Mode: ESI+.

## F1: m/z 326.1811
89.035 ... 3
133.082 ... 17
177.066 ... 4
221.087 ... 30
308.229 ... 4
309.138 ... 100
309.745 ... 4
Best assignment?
Composition C13H28NO8+; not identified further. A better scan would help confirm this. Much of the strong signal is not assigned to this ion. tR 4.0 min.

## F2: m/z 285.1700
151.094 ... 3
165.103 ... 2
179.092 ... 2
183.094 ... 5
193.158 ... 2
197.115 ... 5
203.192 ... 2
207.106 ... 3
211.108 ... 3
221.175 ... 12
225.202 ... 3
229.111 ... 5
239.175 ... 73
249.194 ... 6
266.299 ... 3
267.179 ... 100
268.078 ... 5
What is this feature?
Composition C15H25O5+; not identified further. A better scan would help confirm this. Much of the strong signal is not assigned to this ion. tR 2.8 min.

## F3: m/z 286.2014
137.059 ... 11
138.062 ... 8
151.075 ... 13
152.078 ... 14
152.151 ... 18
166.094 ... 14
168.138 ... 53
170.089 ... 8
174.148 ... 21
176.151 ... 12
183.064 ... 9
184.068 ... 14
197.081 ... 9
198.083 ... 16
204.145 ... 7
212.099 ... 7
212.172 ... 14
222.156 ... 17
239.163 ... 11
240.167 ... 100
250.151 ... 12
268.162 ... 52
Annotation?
Best ion formula, uncertain: C15H28NO4+. A better scan would help confirm this. Much of the strong signal is not assigned to this ion. tR 2.8 min.

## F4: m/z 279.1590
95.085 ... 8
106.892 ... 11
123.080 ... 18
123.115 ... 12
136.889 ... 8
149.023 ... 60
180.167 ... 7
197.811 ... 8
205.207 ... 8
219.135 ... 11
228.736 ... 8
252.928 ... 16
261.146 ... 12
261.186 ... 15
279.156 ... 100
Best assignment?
C16H23O4+; most likely C16H22O4 as [M+H]+. No structure assigned. tR 1.5 min.

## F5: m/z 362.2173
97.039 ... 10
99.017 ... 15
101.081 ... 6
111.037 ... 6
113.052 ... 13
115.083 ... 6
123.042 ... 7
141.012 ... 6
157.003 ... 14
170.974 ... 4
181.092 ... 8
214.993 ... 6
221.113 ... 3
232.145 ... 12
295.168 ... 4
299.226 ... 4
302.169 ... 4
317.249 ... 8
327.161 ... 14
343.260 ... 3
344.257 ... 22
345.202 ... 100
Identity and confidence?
Composition C17H32NO7+; not identified further. A better scan would help confirm this. Much of the strong signal is not assigned to this ion. tR 3.1 min.

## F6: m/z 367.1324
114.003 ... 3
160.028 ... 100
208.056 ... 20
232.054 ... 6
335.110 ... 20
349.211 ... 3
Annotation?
Composition C17H23N2O5S+; not identified further. A better scan would help confirm this. tR 3.7 min.

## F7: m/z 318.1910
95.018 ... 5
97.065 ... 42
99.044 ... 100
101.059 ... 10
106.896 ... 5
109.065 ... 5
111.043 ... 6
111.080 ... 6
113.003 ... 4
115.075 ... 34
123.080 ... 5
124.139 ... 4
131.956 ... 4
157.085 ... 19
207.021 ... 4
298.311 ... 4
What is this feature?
C15H28NO6+; most likely C15H24O6 as [M+NH4]+. No structure assigned. Confidence 0.86. tR 1.4 min.
Annotated peaks: 97.065: C6H9O+ | 99.044: C5H7O2+ | 101.059: C5H9O2+ | 109.065: C7H9O+ | 111.043: C6H7O2+ | 111.080: C7H11O+ | 115.075: C6H11O2+ | 123.080: C8H11O+ | 157.085: C8H13O3+

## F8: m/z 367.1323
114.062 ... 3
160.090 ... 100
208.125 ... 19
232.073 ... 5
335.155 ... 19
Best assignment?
Tentatively COC(=O)C(NC(=O)Cc1ccccc1)C1NC(C(=O)O)C(C)(C)S1 (C17H22N2O5S, [M+H]+). A better scan would help confirm this. Confidence 0.67. tR 2.7 min.
Possible structures for C17H22N2O5S [M+H]+ (probability): 0.67 COC(=O)C(NC(=O)Cc1ccccc1)C1NC(C(=O)O)C(C)(C)S1 | 0.33 none of these
Annotated peaks: 208.125: C16H16+•

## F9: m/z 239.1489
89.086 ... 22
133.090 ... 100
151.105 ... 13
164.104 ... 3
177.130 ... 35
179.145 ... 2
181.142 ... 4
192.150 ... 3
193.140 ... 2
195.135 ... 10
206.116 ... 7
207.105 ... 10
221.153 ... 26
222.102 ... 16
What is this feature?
Composition C10H23O6+; not identified further. A better scan would help confirm this. Much of the strong signal is not assigned to this ion. tR 3.2 min.

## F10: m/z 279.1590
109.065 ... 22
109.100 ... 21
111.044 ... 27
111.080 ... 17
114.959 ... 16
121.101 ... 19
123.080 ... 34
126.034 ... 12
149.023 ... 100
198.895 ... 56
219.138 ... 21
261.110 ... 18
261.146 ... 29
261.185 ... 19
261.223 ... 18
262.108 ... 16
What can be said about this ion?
C16H23O4+; most likely C16H22O4 as [M+H]+. No structure assigned. Class: Benzene and substituted derivatives. Confidence 0.73. tR 2.5 min.
Annotated peaks: 109.065: C7H9O+ | 109.100: C8H13+ | 111.044: C6H7O2+ | 111.080: C7H11O+ | 121.101: C9H13+ | 123.080: C8H11O+ | 149.023: C8H5O3+ | 219.138: C14H19O2+ (loss of C2H4O2)

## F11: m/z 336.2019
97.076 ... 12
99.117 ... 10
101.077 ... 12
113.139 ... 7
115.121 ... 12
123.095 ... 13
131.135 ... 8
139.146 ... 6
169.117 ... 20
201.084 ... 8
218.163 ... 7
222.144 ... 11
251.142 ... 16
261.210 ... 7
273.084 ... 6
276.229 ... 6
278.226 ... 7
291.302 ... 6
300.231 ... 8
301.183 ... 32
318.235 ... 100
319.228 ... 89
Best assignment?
Small ions: 99.117 C7H15+, 97.076 C5H9N2+. tR 3.1 min.

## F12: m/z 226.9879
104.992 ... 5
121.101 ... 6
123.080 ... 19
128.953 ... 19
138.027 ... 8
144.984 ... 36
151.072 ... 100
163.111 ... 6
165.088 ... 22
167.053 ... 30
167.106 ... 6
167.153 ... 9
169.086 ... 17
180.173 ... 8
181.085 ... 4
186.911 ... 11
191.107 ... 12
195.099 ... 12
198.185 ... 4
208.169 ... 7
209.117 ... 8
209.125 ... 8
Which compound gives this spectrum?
Probably not a sample metabolite as such: salt cluster ion, C4H7O5Na4+. A better scan would help confirm this. Confidence 0.95. tR 3.3 min.

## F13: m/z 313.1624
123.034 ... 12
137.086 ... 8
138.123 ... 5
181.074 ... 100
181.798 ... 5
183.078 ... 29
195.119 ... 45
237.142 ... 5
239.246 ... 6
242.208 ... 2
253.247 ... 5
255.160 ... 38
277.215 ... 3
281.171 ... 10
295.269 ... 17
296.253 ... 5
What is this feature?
Best ion formula, uncertain: C14H26NaO6+. A better scan would help confirm this. Much of the strong signal is not assigned to this ion. tR 4.0 min.

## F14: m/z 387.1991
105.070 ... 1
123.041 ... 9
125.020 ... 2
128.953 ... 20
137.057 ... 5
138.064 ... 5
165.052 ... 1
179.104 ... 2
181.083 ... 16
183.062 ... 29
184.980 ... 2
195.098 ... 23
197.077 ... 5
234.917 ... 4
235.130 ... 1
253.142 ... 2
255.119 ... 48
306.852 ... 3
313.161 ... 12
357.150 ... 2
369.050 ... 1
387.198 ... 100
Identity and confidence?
C17H32NaO8+; most likely C17H32O8 as [M+Na]+. No structure assigned. Confidence 0.83. tR 3.4 min.
Annotated peaks: 123.041: C5H8NaO2+ | 137.057: C6H10NaO2+ | 181.083: C8H14NaO3+ | 183.062: C7H12NaO4+ | 195.098: C9H16NaO3+ | 197.077: C8H14NaO4+ | 255.119: C11H20NaO5+ | 313.161: C14H26NaO6+ (loss of C3H6O2) | 357.150: C15H26NaO8+ (loss of C2H6) | 387.198: C17H32NaO8+ precursor

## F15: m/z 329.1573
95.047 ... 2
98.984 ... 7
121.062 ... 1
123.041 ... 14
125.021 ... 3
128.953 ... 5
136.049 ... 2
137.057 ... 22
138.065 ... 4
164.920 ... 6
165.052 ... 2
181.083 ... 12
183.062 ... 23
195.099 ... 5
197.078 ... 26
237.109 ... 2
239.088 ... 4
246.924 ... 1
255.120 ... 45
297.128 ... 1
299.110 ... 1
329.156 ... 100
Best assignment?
C14H26NaO7+; most likely C14H26O7 as [M+Na]+. No structure assigned. Confidence 0.72. tR 3.3 min.
Annotated peaks: 123.041: C5H8NaO2+ | 125.021: C4H6NaO3+ | 137.057: C6H10NaO2+ | 165.052: C7H10NaO3+ | 181.083: C8H14NaO3+ | 183.062: C7H12NaO4+ | 195.099: C9H16NaO3+ | 197.078: C8H14NaO4+ | 239.088: C10H16NaO5+ (loss of C4H10O2) | 255.120: C11H20NaO5+ (loss of C3H6O2) | 329.156: C14H26NaO7+ precursor

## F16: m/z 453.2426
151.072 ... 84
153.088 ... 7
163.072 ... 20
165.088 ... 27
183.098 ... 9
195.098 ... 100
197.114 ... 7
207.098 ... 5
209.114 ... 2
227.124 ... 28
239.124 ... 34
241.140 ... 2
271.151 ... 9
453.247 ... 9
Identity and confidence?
Formula candidates: C22H38NaO8+, score 0.17. tR 4.2 min.

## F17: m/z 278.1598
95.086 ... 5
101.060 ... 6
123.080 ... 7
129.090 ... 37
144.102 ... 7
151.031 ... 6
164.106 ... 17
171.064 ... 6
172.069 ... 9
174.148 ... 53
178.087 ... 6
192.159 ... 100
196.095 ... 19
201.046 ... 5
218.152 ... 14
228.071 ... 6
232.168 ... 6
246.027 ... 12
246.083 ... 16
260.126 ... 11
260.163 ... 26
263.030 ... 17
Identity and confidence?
Losses from the precursor: C3H2O3 to 192.159. Small ions: 101.060 C5H9O2+, 95.086 C7H11+. Formula candidates: C12H24NO6+, score 0.49. tR 4.1 min.

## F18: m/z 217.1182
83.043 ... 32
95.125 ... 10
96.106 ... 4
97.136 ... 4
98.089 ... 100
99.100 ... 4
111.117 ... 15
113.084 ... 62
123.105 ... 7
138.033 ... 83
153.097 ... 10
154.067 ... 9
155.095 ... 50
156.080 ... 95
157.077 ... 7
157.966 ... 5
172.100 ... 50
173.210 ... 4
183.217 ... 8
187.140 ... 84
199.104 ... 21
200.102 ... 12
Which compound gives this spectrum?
Composition C9H17N2O4+; not identified further. A better scan would help confirm this. Much of the strong signal is not assigned to this ion. tR 4.0 min.

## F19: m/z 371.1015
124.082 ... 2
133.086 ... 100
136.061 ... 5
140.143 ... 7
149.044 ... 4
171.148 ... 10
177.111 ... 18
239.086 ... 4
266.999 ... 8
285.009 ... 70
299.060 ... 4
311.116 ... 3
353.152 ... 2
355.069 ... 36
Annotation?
Reads as siloxane background ion. Confidence 0.95. tR 3.6 min.

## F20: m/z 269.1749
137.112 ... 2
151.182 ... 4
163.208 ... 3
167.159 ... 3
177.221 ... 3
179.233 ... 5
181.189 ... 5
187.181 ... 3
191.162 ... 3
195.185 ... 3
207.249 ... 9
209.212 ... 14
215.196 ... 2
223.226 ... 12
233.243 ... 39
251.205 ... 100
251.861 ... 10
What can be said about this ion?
Composition C15H25O4+; not identified further. A better scan would help confirm this. Much of the strong signal is not assigned to this ion. tR 2.8 min.

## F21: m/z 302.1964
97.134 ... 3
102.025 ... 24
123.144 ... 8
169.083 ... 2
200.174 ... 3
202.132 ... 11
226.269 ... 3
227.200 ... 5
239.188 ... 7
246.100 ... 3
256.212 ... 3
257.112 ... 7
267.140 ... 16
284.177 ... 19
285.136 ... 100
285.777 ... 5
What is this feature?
Composition C15H28NO5+; not identified further. A better scan would help confirm this. Much of the strong signal is not assigned to this ion. tR 2.8 min.

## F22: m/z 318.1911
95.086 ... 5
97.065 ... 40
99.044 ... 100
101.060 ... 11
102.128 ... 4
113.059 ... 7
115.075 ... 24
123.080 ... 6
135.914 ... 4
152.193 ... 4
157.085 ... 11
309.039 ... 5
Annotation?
C15H28NO6+; most likely C15H24O6 as [M+NH4]+. No structure assigned. Confidence 0.87. tR 2.4 min.
Annotated peaks: 95.086: C7H11+ | 97.065: C6H9O+ | 99.044: C5H7O2+ | 101.060: C5H9O2+ | 113.059: C6H9O2+ | 115.075: C6H11O2+ | 123.080: C8H11O+ | 157.085: C8H13O3+

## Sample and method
Source: Homo sapiens
Acquired on: LTQ Orbitrap Velos
Study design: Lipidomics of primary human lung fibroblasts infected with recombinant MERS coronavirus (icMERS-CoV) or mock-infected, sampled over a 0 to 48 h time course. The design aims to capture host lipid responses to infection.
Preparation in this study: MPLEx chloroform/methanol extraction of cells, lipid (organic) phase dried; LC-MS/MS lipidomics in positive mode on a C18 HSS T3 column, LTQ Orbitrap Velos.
Sample metadata: method: lipidomics LC-MS/MS, HSST3 column, positive mode; treatment: icMERS-CoV infection; time: 12 h; material: primary lung fibroblasts
Study: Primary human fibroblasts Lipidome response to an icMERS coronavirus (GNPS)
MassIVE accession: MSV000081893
